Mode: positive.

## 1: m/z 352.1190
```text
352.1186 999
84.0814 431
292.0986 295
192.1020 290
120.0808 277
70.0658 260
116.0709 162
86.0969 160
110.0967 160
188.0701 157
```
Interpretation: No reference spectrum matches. No confident formula. Precursor loses C2H4O2 to 292.0986. Fragments with one fitting formula: 120.0808 C8H10N+, 116.0709 C5H10NO2+, 110.0967 C7H12N+, 86.0969 C5H12N+, 84.0814 C5H10N+, 70.0658 C4H8N+. Retention 3.0 min.

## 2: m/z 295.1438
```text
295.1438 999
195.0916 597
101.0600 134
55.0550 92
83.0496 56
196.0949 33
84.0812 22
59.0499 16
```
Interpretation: [M+H]+ of C18H18N2O2; best candidate, uncertain: 5-(2-phenylbenzimidazol-1-yl)pentanoic acid, O=C(O)CCCCn1c(-c2ccccc2)nc2ccccc21. Retention 3.0 min.
Candidates for C18H18N2O2 [M+H]+, with the chance of each: 5-(2-phenylbenzimidazol-1-yl)pentanoic acid, O=C(O)CCCCn1c(-c2ccccc2)nc2ccccc21, p=0.62 | 5-(acridin-9-ylamino)pentanoic acid, O=C(O)CCCCNc1c2ccccc2nc2ccccc12, p=0.03 | something else, p=0.35
Fragment ions: m/z 295.1438 precursor | m/z 195.0916 C13H11N2+ | m/z 101.0600 C5H9O2+ | m/z 83.0496 C5H7O+ | m/z 55.0550 C4H7+

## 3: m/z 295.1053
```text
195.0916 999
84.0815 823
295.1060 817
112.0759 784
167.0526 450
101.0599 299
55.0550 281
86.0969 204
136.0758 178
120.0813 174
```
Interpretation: Likely formula C15H16N2O3 ([M+Na]+, ion C15H16N2NaO3+). Another ion of the same compound would help confirm this. Retention 3.1 min.
Fragment ions: m/z 295.1060 precursor | m/z 195.0916 C13H11N2+ | m/z 136.0758 C8H10NO+ | m/z 120.0813 C8H10N+ | m/z 112.0759 C6H10NO+ | m/z 101.0599 C5H9O2+ | m/z 86.0969 C5H12N+ | m/z 84.0815 C5H10N+ | m/z 55.0550 C4H7+

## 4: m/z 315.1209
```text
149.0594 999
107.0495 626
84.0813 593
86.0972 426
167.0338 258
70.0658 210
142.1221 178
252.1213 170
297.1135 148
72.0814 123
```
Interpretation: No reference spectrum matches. No confident formula. Fragments with one fitting formula: 107.0495 C7H7O+, 86.0972 C5H12N+, 84.0813 C5H10N+, 72.0814 C4H10N+, 70.0658 C4H8N+. Retention 3.0 min.

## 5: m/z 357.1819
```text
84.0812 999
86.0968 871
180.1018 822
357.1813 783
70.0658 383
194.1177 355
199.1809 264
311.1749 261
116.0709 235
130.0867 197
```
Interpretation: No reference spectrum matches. Ranked ion formulas (unconfirmed): C20H25N2O4+ (88% of fragment height). Fragments with one fitting formula: 130.0867 C6H12NO2+, 116.0709 C5H10NO2+, 86.0968 C5H12N+, 84.0812 C5H10N+, 70.0658 C4H8N+. Retention 3.0 min.

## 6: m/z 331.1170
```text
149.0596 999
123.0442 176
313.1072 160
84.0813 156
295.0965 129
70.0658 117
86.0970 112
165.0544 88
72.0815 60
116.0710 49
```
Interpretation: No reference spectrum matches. No confident formula. Precursor loses H2O to 313.1072, 2 H2O to 295.0965. Fragments with one fitting formula: 123.0442 C7H7O2+, 86.0970 C5H12N+, 84.0813 C5H10N+, 72.0815 C4H10N+, 70.0658 C4H8N+. Retention 3.0 min.

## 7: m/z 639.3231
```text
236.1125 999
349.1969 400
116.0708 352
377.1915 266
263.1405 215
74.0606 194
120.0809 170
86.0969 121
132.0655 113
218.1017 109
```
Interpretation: Likely formula C30H46N4O11 ([M+H]+, ion C30H47N4O11+). Retention 3.0 min.
Candidates for C30H46N4O11 [M+H]+, with the chance of each: CCC(C)C(NC(=O)C(NCC(=O)C(O)C(O)C(O)CO)C(C)O)C(=O)NC(Cc1ccccc1)C(=O)N1CCCC1C(=O)O (in silico), p=0.12 | CC(C)CC(NC(=O)C(NCC(=O)C(O)C(O)C(O)CO)C(C)O)C(=O)NC(Cc1ccccc1)C(=O)N1CCCC1C(=O)O (in silico), p=0.08 | something else, p=0.80
Fragment ions: m/z 377.1915 C16H29N2O8+ | m/z 263.1405 C14H19N2O3+ | m/z 236.1125 C9H18NO6+ | m/z 132.0655 C5H10NO3+ | m/z 120.0809 C8H10N+ | m/z 116.0708 C5H10NO2+ | m/z 86.0969 C5H12N+ | m/z 74.0606 C3H8NO+

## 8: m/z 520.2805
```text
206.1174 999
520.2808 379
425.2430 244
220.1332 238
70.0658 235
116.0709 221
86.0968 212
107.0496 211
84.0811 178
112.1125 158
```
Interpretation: Likely formula C22H41N5O7S ([M+H]+, ion C22H42N5O7S+). Likely class: Polypeptides. This scan alone may not settle the call. Retention 3.0 min.
Fragment ions: m/z 520.2808 precursor | m/z 425.2430 C17H37N4O6S+ | m/z 220.1332 C13H18NO2+ | m/z 206.1174 C12H16NO2+ | m/z 116.0709 C5H10NO2+ | m/z 112.1125 C7H14N+ | m/z 107.0496 C7H7O+ | m/z 86.0968 C5H12N+ | m/z 84.0811 C5H10N+ | m/z 70.0658 C4H8N+

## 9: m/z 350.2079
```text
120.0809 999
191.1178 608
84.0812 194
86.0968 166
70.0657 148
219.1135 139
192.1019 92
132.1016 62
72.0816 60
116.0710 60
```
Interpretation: Tentatively Ala-Phe-Ile, CCC(C)C(NC(=O)C(Cc1ccccc1)NC(=O)C(C)N)C(=O)O or a related isomer (C18H27N3O4, [M+H]+). Retention 3.0 min.
Candidates for C18H27N3O4 [M+H]+, with the chance of each: Ala-Phe-Leu, CC(C)CC(NC(=O)C(Cc1ccccc1)NC(=O)C(C)N)C(=O)O, p=0.16 | Ala-Phe-Ile, CCC(C)C(NC(=O)C(Cc1ccccc1)NC(=O)C(C)N)C(=O)O, p=0.12 | something else, p=0.72
Fragment ions: m/z 219.1135 C12H15N2O2+ | m/z 192.1019 C11H14NO2+ | m/z 191.1178 C11H15N2O+ | m/z 132.1016 C6H14NO2+ | m/z 120.0809 C8H10N+ | m/z 116.0710 C5H10NO2+ | m/z 86.0968 C5H12N+ | m/z 84.0812 C5H10N+ | m/z 72.0816 C4H10N+ | m/z 70.0657 C4H8N+

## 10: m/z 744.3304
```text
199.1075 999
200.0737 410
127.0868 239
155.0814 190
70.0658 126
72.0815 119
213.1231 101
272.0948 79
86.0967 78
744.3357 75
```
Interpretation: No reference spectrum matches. No confident formula. Fragments with one fitting formula: 127.0868 C6H11N2O+, 86.0967 C5H12N+, 72.0815 C4H10N+, 70.0658 C4H8N+. Retention 3.0 min.

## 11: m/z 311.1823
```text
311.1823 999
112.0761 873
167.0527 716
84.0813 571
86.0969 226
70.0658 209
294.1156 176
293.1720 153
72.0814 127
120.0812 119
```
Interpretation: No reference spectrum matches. No confident formula. Precursor loses H2O to 293.1720. Fragments with one fitting formula: 86.0969 C5H12N+, 84.0813 C5H10N+, 72.0814 C4H10N+, 70.0658 C4H8N+. Retention 3.0 min.

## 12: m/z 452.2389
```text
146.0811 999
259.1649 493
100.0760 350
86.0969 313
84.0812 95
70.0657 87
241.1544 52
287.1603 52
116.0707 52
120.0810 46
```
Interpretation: Likely formula C22H33N3O7 ([M+H]+, ion C22H34N3O7+). Retention 3.0 min.
Fragment ions: m/z 287.1603 C13H23N2O5+ | m/z 259.1649 C12H23N2O4+ | m/z 241.1544 C12H21N2O3+ | m/z 146.0811 C6H12NO3+ | m/z 120.0810 C8H10N+ | m/z 116.0707 C5H10NO2+ | m/z 100.0760 C5H10NO+ | m/z 86.0969 C5H12N+ | m/z 84.0812 C5H10N+ | m/z 70.0657 C4H8N+

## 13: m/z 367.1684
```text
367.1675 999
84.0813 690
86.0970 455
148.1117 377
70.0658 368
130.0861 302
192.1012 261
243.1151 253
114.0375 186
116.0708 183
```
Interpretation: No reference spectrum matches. Ranked ion formulas (unconfirmed): C18H27N2O4S+ (80% of fragment height). Fragments with one fitting formula: 148.1117 C10H14N+, 116.0708 C5H10NO2+, 86.0970 C5H12N+, 84.0813 C5H10N+, 70.0658 C4H8N+. Retention 3.1 min.

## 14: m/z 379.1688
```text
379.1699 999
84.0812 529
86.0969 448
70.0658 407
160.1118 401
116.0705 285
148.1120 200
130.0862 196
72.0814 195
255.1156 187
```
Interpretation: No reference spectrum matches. Ranked ion formulas (unconfirmed): C19H27N2O4S+ (83% of fragment height). Fragments with one fitting formula: 160.1118 C11H14N+, 148.1120 C10H14N+, 130.0862 C6H12NO2+, 116.0705 C5H10NO2+, 86.0969 C5H12N+, 84.0812 C5H10N+, 72.0814 C4H10N+, 70.0658 C4H8N+. Retention 3.0 min.

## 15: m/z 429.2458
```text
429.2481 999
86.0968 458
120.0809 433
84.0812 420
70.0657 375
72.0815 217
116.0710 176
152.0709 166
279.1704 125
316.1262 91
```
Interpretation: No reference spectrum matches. No confident formula. Fragments with one fitting formula: 152.0709 C8H10NO2+, 120.0809 C8H10N+, 116.0710 C5H10NO2+, 86.0968 C5H12N+, 84.0812 C5H10N+, 72.0815 C4H10N+, 70.0657 C4H8N+. Retention 3.0 min.

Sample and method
Sample origin: Rattus norvegicus
MS platform: Q Exactive
Preparation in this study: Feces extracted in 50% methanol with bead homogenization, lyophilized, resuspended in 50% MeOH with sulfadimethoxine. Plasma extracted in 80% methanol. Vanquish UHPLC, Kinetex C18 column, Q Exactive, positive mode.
Sample metadata: strain: Sprague Dawley; time: time point 1; material: feces; treatment: prebiotic diet (GOS and polydextrose); latitude and longitude as deposited: 42.06 N, 87.67 W; extract: methanol-water methanol-water (1:1); method: C18 reverse phase, positive mode, Q Exactive
Study: ONR Primary - Stool and Plasma
